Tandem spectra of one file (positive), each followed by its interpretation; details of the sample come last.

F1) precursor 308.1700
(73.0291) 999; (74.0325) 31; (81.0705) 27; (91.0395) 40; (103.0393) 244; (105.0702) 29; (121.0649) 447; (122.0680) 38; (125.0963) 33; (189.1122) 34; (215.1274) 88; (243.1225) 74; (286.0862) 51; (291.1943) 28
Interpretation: Low-mass fragments fit 103.0393 C4H7O3+. No formula scored well. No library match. RT 3.8 min.

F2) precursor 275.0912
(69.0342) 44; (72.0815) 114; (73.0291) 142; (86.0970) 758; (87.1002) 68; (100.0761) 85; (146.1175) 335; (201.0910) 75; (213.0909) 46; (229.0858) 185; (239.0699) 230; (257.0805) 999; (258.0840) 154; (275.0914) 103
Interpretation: Mass differences fit H2O to 257.0805, 2 H2O to 239.0699, CH2O2 to 229.0858. Low-mass fragments fit 146.1175 C7H16NO2+, 100.0761 C5H10NO+, 86.0970 C5H12N+. Commonly read as 86.0970 (leucine or isoleucine immonium), though other structures fit. No formula scored well. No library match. RT 3.2 min.

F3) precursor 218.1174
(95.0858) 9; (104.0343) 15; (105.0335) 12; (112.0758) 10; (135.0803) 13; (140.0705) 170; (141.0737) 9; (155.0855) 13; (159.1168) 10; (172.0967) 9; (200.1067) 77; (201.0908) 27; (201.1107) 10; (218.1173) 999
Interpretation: C13H16NO2+; most likely C13H15NO2 as [M+H]+. No structure assigned. (p = 0.75). RT 3.1 min.
Peaks: 218.1173: precursor | 201.0908: C13H13O2+ (NH3 lost) | 200.1067: C13H14NO+ (H2O lost) | 159.1168: C12H15+ (CHNO2 lost) | 155.0855: C12H11+ (CH5NO2 lost) | 140.0705: C7H10NO2+ (C6H6 lost) | 135.0803: C9H11O+ (C4H5NO lost) | 112.0758: C6H10NO+ | 105.0335: C7H5O+ | 95.0858: C7H11+

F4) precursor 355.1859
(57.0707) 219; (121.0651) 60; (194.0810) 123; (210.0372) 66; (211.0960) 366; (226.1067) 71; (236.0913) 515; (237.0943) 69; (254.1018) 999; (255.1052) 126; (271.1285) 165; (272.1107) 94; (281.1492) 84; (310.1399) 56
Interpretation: Tentative composition C17H27N2O6+. (p = 0.56). RT 3.5 min.
Peaks: 281.1492: C14H21N2O4+ (C3H6O2 lost) | 271.1285: C12H19N2O5+ (C5H8O lost) | 236.0913: C12H14NO4+ | 211.0960: C11H15O4+ | 194.0810: C10H12NO3+ | 121.0651: C8H9O+ | 57.0707: C4H9+

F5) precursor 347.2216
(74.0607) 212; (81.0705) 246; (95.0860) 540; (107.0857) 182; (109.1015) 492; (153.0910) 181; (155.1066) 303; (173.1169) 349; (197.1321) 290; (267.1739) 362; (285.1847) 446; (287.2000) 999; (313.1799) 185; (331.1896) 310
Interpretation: C21H31O4+; most likely C21H30O4 as [M+H]+. No structure assigned. (p = 0.82). RT 4.1 min.
Peaks: 313.1799: C20H25O3+ (CH6O lost) | 285.1847: C19H25O2+ (C2H6O2 lost) | 197.1321: C15H17+ | 173.1169: C9H17O3+ | 155.1066: C9H15O2+ | 153.0910: C9H13O2+ | 109.1015: C8H13+ | 107.0857: C8H11+ | 95.0860: C7H11+ | 81.0705: C6H9+

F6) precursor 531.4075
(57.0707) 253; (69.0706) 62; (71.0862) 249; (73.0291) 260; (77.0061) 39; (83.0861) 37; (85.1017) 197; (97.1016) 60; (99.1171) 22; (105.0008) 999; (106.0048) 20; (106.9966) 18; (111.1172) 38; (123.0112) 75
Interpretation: [M+H]+ of C30H58O5S; probably CCCCCCCCCCCCOC(=O)CCSCCC(=O)OCCCCCCC(O)CCCCC or a near isomer. Likely class: Carboxylic acids and derivatives. (p = 0.87). RT 3.7 min.
Structure candidates for C30H58O5S [M+H]+, most likely first: Didodecyl 3,3'-sulphinylbispropionate, CCCCCCCCCCCCOC(=O)CC[S+]([O-])CCC(=O)OCCCCCCCCCCCC 0.30 | CCCCCCCCCCCCOC(=O)CCSCCC(=O)OCCCCCCC(O)CCCCC 0.05 | CCCCCCCCCCCCOC(=O)CCSCC(O)C(=O)OCCCCCCCCCCCC 0.04 | CC(C)CCCCCCCCCOC(=O)CC[S+]([O-])CCC(=O)OCCCCCCCCCC(C)C (in silico) 0.03 | CCCCCCCCCCCCOC(=O)CCSCCC(=O)OCCCCCCCCCCCCO (in silico) 0.03 | none of these 0.55
Peaks: 123.0112: C3H7O3S+ | 105.0008: C3H5O2S+ | 97.1016: C7H13+ | 85.1017: C6H13+ | 73.0291: C3H5O2+ | 71.0862: C5H11+ | 69.0706: C5H9+ | 57.0707: C4H9+

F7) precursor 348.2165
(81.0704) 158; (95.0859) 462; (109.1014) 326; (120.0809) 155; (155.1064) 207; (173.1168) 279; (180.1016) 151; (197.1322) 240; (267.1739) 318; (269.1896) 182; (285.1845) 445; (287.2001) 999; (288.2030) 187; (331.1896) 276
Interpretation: C20H30NO4+; most likely C20H26O4 as [M+NH4]+. No structure assigned. (p = 0.96). RT 4.1 min.
Peaks: 269.1896: C19H25O+ (CH5NO3 lost) | 197.1322: C15H17+ | 180.1016: C10H14NO2+ | 173.1168: C9H17O3+ | 155.1064: C9H15O2+ | 109.1014: C8H13+ | 95.0859: C7H11+ | 81.0704: C6H9+

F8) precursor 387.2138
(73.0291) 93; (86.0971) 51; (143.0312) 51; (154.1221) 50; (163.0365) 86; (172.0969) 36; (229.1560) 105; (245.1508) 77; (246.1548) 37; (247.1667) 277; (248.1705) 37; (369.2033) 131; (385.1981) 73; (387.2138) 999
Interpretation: Mass differences fit H2O to 369.2033. Low-mass fragments fit 172.0969 C8H14NO3+, 86.0971 C5H12N+. Commonly read as 86.0971 (leucine or isoleucine immonium), though other structures fit. No formula scored well. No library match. RT 3.3 min.

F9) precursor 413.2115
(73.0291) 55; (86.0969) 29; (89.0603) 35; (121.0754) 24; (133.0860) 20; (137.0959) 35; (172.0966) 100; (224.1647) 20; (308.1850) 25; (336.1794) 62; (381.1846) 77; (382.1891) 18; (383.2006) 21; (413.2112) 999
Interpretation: Likely Hexa(methoxymethyl)melamine, COCN(COC)c1nc(N(COC)COC)nc(N(COC)COC)n1 (C15H30N6O6, [M+Na]+). Likely class: Organonitrogen compounds. Another ion of the same compound would help confirm this. (p = 0.85). RT 3.7 min.
Peaks: 413.2112: precursor | 172.0966: C8H14NO3+ | 137.0959: C9H13O+ | 133.0860: C6H13O3+ | 121.0754: C7H9N2+ | 89.0603: C4H9O2+ | 86.0969: C5H12N+ | 73.0291: C3H5O2+

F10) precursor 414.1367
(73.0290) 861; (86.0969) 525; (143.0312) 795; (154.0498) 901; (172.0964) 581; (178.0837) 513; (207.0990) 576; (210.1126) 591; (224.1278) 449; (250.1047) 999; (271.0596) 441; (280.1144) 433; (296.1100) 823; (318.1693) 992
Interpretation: Low-mass fragments fit 154.0498 C7H8NO3+, 86.0969 C5H12N+, 73.0290 C3H5O2+. Commonly read as 86.0969 (leucine or isoleucine immonium), though other structures fit. No formula scored well. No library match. RT 3.6 min.

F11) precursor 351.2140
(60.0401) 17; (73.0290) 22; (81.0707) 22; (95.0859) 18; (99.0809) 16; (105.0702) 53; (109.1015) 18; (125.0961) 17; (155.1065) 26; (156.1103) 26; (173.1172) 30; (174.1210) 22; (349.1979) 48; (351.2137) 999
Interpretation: Low-mass fragments fit 173.1172 C9H17O3+, 125.0961 C8H13O+, 109.1015 C8H13+, 105.0702 C8H9+, 99.0809 C6H11O+, 95.0859 C7H11+, 73.0290 C3H5O2+. No formula scored well. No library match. RT 4.0 min.

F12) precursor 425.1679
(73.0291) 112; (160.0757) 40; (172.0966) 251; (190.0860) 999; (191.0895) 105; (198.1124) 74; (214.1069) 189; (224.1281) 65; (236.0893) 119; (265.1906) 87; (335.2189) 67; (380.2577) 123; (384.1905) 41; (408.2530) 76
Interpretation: C21H26N2NaO6+; most likely C21H26N2O6 as [M+Na]+. No structure assigned. Another ion of the same compound would help confirm this. (p = 0.83). RT 4.2 min.
Peaks: 236.0893: C10H15NNaO4+ | 224.1281: C12H18NO3+ | 214.1069: C10H16NO4+ | 198.1124: C10H16NO3+ | 190.0860: C11H12NO2+ | 172.0966: C8H14NO3+ | 160.0757: C10H10NO+ | 73.0291: C3H5O2+

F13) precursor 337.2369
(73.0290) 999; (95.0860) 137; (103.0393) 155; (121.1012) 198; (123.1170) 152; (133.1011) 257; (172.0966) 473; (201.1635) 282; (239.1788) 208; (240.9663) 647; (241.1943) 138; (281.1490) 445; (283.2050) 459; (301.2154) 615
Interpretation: The ion is C20H33O4+. RT 3.5 min.

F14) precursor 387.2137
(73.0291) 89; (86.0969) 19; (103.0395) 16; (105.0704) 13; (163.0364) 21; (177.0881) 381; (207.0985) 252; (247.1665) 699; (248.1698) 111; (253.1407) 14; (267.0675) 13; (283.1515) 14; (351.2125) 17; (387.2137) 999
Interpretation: C21H32NaO5+; most likely C21H32O5 as [M+Na]+. No structure assigned. A better scan would help confirm this. (p = 0.91). RT 3.9 min.
Structure candidates for C21H32O5 [M+Na]+, most likely first: Talarolutin B, CC1CC(=O)C2=C(O1)OC1(C)CCC3C(C)(C)C(O)CC(O)C3(C)C1C2 0.19 | Tricycloalternarene 6a, CC(CCC(O)C(C)(C)O)C1=CCC2(C)OC3=C(CC12)C(=O)CCC3O 0.10 | Tricycloalternarene E, CC(CO)CCCC(C)C1=CCC2(C)OC3=C(CC12O)C(=O)C(O)CC3 0.09 | Tricycloalternarene 6b, CC(CCC(O)C(C)(C)O)C1=CCC2(C)OC3=C(CC12)C(=O)C(O)CC3 0.07 | none of these 0.55
Peaks: 387.2137: precursor | 247.1665: C14H24NaO2+ | 177.0881: C9H14NaO2+ | 73.0291: C3H5O2+

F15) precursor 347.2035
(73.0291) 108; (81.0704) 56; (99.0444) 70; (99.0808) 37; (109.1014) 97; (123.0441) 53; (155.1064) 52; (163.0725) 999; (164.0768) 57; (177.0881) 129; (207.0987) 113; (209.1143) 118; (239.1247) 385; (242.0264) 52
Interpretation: Tentatively COCNc1nc(N(COC)COC)nc(N(COC)COC)n1 (C13H26N6O5, [M+H]+). (p = 0.64). RT 3.0 min.
Structure candidates for C13H26N6O5 [M+H]+, most likely first: COCNc1nc(N(COC)COC)nc(N(COC)COC)n1 0.64 | none of these 0.36
Peaks: 209.1143: C7H17N2O5+ | 207.0987: C7H15N2O5+ | 155.1064: C9H15O2+ | 123.0441: C7H7O2+ | 109.1014: C8H13+ | 99.0444: C5H7O2+ | 81.0704: C6H9+ | 73.0291: C3H5O2+

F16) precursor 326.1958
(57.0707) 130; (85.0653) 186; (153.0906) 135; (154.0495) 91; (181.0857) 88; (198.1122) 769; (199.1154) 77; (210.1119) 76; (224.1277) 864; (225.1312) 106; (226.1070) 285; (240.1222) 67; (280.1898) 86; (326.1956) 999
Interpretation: C17H28NO5+; most likely C17H27NO5 as [M+H]+. No structure assigned. (p = 0.87). RT 3.6 min.
Peaks: 326.1956: precursor | 226.1070: C11H16NO4+ | 224.1277: C12H18NO3+ | 198.1122: C10H16NO3+ | 181.0857: C10H13O3+ | 154.0495: C7H8NO3+ | 153.0906: C9H13O2+ | 85.0653: C5H9O+ | 57.0707: C4H9+

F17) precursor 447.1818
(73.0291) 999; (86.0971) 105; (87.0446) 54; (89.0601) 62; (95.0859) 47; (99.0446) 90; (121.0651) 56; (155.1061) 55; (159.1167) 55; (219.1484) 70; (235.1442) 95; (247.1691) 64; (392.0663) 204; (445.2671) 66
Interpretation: Low-mass fragments fit 121.0651 C8H9O+, 99.0446 C5H7O2+, 89.0601 C4H9O2+, 87.0446 C4H7O2+, 86.0971 C5H12N+. No formula scored well. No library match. RT 3.0 min.

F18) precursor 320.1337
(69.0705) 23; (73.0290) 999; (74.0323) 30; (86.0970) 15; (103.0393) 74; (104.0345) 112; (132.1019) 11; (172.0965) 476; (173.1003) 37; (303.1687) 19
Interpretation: Low-mass fragments fit 104.0345 C3H6NO3+, 103.0393 C4H7O3+, 73.0290 C3H5O2+. No formula scored well. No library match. RT 3.6 min.

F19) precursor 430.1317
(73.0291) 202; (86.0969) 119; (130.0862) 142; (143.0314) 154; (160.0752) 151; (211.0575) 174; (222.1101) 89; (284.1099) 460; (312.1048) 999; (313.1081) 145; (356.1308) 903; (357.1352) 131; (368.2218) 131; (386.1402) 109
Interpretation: Low-mass fragments fit 130.0862 C6H12NO2+, 86.0969 C5H12N+. No formula scored well. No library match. RT 3.9 min.

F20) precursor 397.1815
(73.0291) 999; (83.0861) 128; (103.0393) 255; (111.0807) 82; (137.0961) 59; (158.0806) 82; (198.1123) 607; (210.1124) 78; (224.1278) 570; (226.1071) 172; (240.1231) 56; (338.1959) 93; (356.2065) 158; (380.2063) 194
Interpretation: Low-mass fragments fit 137.0961 C9H13O+, 111.0807 C7H11O+, 103.0393 C4H7O3+, 83.0861 C6H11+. No formula scored well. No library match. RT 3.1 min.

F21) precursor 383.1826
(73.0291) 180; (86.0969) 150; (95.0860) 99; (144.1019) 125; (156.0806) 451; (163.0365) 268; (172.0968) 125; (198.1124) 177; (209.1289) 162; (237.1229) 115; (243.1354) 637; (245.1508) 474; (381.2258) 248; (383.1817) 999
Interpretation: Low-mass fragments fit 172.0968 C8H14NO3+, 144.1019 C7H14NO2+, 95.0860 C7H11+, 86.0969 C5H12N+. Commonly read as 86.0969 (leucine or isoleucine immonium), though other structures fit. No formula scored well. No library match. RT 4.0 min.

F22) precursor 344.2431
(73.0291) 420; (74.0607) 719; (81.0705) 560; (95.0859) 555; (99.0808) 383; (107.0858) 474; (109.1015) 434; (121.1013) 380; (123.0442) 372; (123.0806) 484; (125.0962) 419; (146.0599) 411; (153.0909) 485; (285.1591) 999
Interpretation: The ion is C18H34NO5+. (p = 0.99). RT 4.1 min.
Peaks: 153.0909: C9H13O2+ | 125.0962: C8H13O+ | 123.0806: C8H11O+ | 123.0442: C7H7O2+ | 121.1013: C9H13+ | 109.1015: C8H13+ | 107.0858: C8H11+ | 99.0808: C6H11O+ | 95.0859: C7H11+ | 81.0705: C6H9+ | 73.0291: C3H5O2+

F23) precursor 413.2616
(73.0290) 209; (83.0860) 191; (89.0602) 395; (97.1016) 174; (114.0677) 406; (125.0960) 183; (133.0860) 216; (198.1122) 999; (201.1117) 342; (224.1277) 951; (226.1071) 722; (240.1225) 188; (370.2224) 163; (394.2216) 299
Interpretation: Low-mass fragments fit 133.0860 C6H13O3+, 125.0960 C8H13O+, 97.1016 C7H13+, 89.0602 C4H9O2+, 83.0860 C6H11+, 73.0290 C3H5O2+. Commonly read as 133.0860 (polyethylene glycol unit), 89.0602 (polyethylene glycol unit), though other structures fit. No formula scored well. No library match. RT 3.5 min.

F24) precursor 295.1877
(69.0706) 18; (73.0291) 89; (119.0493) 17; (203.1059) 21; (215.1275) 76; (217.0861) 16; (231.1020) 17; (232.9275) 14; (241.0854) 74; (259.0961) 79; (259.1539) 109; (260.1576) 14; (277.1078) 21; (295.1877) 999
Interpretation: No formula scored well. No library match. RT 3.0 min.

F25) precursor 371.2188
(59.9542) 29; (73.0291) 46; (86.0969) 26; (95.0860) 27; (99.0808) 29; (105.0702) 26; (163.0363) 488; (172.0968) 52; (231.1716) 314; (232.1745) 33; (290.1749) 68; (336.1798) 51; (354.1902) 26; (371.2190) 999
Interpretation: Tentative composition C21H32NaO4+. (p = 0.67). RT 4.2 min.
Peaks: 371.2190: precursor | 231.1716: C14H24NaO+ | 163.0363: C7H8NaO3+ | 105.0702: C8H9+ | 99.0808: C6H11O+ | 95.0860: C7H11+ | 73.0291: C3H5O2+

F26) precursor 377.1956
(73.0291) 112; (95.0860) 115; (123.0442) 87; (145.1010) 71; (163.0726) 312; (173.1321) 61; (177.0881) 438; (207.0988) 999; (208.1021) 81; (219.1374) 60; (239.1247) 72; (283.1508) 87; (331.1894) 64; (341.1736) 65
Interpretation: Low-mass fragments fit 123.0442 C7H7O2+, 95.0860 C7H11+. No formula scored well. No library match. RT 3.1 min.

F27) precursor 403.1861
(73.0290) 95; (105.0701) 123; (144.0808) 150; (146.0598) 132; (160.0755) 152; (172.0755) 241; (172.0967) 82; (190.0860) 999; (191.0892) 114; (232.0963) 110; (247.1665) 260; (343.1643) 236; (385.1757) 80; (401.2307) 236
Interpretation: C21H27N2O6+; most likely C21H26N2O6 as [M+H]+. No structure assigned. (p = 0.87). RT 4.2 min.
Peaks: 385.1757: C21H25N2O5+ (H2O lost) | 190.0860: C11H12NO2+ | 172.0967: C8H14NO3+ | 172.0755: C11H10NO+ | 160.0755: C10H10NO+ | 146.0598: C9H8NO+ | 144.0808: C10H10N+ | 105.0701: C8H9+ | 73.0290: C3H5O2+

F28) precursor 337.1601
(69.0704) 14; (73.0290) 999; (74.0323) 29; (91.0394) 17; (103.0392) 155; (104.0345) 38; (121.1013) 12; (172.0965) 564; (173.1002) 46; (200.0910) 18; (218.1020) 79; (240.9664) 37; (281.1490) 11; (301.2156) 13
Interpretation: Low-mass fragments fit 103.0392 C4H7O3+, 73.0290 C3H5O2+. No formula scored well. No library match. RT 3.6 min.

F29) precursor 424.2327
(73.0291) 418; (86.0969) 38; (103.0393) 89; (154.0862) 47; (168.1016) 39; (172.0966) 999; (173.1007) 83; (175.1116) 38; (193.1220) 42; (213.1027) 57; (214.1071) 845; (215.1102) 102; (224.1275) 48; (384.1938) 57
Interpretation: C22H34NO7+; most likely C22H33NO7 as [M+H]+. No structure assigned. (p = 0.76). RT 4.0 min.
Peaks: 214.1071: C10H16NO4+ | 193.1220: C12H17O2+ | 172.0966: C8H14NO3+ | 154.0862: C8H12NO2+ | 103.0393: C4H7O3+ | 73.0291: C3H5O2+

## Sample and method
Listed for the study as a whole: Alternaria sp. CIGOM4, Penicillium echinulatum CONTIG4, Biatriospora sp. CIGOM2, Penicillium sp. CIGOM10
Mass spectrometer: Q Exactive Plus
Material: fungal solid rice culture extract
Extract: methanol-chloroform 1:1, defatted with hexane
Data set: SELECTED DEEP SEA SEDIMENT FUNGI CIGOM 20211012
Keywords: marine fungi, deep-sea sediments, metabolomics
Repository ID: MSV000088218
